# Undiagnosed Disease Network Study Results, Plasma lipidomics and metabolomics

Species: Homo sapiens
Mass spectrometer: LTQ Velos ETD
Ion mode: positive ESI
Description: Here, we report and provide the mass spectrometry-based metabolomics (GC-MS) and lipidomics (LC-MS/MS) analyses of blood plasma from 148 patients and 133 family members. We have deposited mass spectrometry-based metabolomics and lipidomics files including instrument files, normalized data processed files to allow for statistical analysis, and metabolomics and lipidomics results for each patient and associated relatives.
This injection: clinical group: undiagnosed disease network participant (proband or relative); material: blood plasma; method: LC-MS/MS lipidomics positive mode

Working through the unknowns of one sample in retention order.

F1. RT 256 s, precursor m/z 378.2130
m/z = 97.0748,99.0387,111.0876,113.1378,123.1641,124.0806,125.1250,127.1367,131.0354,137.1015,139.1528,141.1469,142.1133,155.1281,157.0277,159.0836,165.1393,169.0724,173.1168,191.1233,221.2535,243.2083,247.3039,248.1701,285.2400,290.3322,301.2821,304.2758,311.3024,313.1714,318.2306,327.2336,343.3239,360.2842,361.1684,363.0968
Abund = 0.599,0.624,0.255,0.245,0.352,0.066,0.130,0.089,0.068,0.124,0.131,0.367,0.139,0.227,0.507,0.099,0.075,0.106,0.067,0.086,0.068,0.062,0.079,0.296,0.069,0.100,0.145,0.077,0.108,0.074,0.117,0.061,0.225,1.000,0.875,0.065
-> Best ion formula, uncertain: C17H32NO8+. A better scan would help confirm this.

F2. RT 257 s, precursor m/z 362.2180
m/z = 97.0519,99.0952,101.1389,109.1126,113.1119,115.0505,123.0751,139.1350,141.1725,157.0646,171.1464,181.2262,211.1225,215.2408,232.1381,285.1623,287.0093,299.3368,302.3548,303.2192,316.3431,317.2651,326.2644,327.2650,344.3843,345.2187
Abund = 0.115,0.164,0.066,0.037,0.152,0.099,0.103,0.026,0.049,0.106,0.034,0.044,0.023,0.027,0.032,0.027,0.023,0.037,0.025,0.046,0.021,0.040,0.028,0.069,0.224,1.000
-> Best ion formula, uncertain: C17H32NO7+. A better scan would help confirm this. Much of the strong signal is not assigned to this ion.

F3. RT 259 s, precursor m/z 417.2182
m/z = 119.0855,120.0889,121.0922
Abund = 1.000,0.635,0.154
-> Fragments with one fitting formula: 119.0855 C9H11+. Formula candidates: C26H29N2O3+ 0.11. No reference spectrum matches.

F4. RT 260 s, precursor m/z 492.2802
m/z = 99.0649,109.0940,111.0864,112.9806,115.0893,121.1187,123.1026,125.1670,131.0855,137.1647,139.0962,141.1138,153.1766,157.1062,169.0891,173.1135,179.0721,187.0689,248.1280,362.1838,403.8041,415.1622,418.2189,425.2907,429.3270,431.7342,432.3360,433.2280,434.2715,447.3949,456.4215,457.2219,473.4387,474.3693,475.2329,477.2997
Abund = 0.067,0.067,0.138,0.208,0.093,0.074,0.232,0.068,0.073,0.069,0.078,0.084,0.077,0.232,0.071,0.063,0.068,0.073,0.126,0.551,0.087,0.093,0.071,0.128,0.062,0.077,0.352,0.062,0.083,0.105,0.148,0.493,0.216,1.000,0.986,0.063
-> Composition C23H42NO10+; not identified further. A better scan would help confirm this.

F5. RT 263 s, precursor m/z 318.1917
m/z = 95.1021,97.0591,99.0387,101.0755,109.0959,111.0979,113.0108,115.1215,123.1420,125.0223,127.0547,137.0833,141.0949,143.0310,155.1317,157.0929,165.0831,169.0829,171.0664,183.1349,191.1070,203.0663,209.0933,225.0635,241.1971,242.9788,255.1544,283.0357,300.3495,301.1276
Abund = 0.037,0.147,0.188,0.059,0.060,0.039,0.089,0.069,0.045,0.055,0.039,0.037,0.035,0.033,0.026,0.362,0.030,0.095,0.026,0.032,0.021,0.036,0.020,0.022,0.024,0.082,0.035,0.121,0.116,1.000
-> Composition C15H28NO6+; not identified further. A better scan would help confirm this. Much of the strong signal is not assigned to this ion.

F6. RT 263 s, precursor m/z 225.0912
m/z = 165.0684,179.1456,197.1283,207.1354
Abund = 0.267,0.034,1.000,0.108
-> Composition C15H13O2+; not identified further. A better scan would help confirm this. Much of the strong signal is not assigned to this ion.

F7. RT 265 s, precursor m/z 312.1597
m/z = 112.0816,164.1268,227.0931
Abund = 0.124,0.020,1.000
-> Best ion formula, uncertain: C19H22NO3+.

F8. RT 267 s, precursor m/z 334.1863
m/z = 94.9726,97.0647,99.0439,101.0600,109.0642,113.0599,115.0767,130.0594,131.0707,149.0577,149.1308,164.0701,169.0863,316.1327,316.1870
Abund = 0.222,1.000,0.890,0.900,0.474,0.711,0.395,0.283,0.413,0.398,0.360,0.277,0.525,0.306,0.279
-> Composition C15H28NO7+; not identified further. A better scan would help confirm this. Confidence 0.92.
Assigned peaks: 97.0647 C6H9O+; 99.0439 C5H7O2+; 101.0600 C5H9O2+; 109.0642 C7H9O+; 113.0599 C6H9O2+; 131.0707 C6H11O3+; 164.0701 C9H10NO2+; 169.0863 C9H13O3+

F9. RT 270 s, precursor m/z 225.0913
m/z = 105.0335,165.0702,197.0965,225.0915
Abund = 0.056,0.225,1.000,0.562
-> [M+H-H2O]+ of C15H14O3; best candidate, uncertain: methyl 2-hydroxy-2,2-diphenylacetate, COC(=O)C(O)(c1ccccc1)c1ccccc1. Confidence 0.69.
Chance of each structure for C15H14O3 [M+H-H2O]+: methyl 2-hydroxy-2,2-diphenylacetate, COC(=O)C(O)(c1ccccc1)c1ccccc1 (0.69); something else (0.31)
Assigned peaks: 105.0335 C7H5O+; 165.0702 C13H9+; 197.0965 C14H13O+; 225.0915 precursor

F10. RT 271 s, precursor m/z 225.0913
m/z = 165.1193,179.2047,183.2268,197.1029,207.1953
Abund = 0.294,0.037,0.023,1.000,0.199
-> Composition C15H13O2+; not identified further. A better scan would help confirm this.

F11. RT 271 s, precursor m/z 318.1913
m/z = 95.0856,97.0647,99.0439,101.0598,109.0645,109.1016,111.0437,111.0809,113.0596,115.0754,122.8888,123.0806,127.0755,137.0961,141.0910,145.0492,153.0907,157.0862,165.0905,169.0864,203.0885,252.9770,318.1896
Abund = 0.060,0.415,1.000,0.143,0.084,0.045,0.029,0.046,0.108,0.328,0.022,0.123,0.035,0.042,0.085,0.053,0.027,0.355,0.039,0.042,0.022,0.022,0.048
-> Ion C15H28NO6+, likely [M+NH4]+ of C15H24O6; structure open. Confidence 0.88.
Chance of each structure for C15H24O6 [M+NH4]+: CC=COC1C(C2COC(C)(C)O2)OC2OC(C)(C)OC21 (0.11); something else (0.89)
Assigned peaks: 95.0856 C7H11+; 97.0647 C6H9O+; 99.0439 C5H7O2+; 101.0598 C5H9O2+; 109.0645 C7H9O+; 109.1016 C8H13+; 111.0809 C7H11O+; 113.0596 C6H9O2+; 115.0754 C6H11O2+; 123.0806 C8H11O+; 137.0961 C9H13O+; 141.0910 C8H13O2+; 145.0492 C6H9O4+; 157.0862 C8H13O3+; 169.0864 C9H13O3+; 318.1896 precursor

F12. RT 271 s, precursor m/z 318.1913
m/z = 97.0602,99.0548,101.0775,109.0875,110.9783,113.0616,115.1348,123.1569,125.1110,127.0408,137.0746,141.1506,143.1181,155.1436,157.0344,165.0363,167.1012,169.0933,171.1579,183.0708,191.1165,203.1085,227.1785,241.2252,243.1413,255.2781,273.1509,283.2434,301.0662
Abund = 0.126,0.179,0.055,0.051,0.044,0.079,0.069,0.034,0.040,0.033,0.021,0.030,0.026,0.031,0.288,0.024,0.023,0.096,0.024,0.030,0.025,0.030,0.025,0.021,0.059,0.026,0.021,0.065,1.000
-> Composition C15H28NO6+; not identified further. A better scan would help confirm this. Much of the strong signal is not assigned to this ion.

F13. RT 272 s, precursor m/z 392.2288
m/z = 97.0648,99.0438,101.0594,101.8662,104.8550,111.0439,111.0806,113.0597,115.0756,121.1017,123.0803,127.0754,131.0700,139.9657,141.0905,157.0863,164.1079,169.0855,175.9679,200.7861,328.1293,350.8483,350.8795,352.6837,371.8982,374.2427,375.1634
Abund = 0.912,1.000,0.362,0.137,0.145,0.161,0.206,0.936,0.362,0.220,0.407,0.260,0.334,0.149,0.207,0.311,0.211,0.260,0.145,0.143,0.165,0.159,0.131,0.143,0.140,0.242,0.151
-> Best ion formula, uncertain: C18H34NO8+. Confidence 0.64.
Assigned peaks: 97.0648 C6H9O+; 99.0438 C5H7O2+; 101.0594 C5H9O2+; 111.0439 C6H7O2+; 111.0806 C7H11O+; 113.0597 C6H9O2+; 115.0756 C6H11O2+; 121.1017 C9H13+; 123.0803 C8H11O+; 127.0754 C7H11O2+; 131.0700 C6H11O3+; 141.0905 C8H13O2+; 157.0863 C8H13O3+; 164.1079 C10H14NO+; 169.0855 C9H13O3+

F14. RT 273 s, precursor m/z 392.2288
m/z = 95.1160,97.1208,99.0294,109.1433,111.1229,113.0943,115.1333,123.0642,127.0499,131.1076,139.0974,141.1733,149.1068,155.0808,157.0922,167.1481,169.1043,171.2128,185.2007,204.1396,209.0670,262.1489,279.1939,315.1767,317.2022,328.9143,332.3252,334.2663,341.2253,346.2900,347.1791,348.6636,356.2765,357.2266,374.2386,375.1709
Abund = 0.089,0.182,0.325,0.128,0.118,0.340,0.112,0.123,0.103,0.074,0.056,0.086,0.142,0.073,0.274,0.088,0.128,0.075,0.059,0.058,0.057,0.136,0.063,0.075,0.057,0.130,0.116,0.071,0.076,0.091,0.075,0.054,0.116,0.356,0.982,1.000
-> Fragments with one fitting formula: 149.1068 C9H13N2+, 139.0974 C6H11N4+, 127.0499 C5H7N2O2+. Formula: undetermined. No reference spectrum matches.

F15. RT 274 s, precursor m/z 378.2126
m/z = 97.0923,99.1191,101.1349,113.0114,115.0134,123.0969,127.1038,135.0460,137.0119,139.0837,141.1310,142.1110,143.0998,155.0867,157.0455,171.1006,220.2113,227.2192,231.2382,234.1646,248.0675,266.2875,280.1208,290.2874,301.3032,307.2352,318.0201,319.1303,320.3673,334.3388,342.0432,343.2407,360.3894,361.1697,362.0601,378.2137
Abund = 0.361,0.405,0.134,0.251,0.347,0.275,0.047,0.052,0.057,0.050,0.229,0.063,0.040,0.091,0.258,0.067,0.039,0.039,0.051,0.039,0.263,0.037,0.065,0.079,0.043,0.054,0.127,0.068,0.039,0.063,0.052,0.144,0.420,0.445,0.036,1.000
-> Best ion formula, uncertain: C17H32NO8+. A better scan would help confirm this. Much of the strong signal is not assigned to this ion.
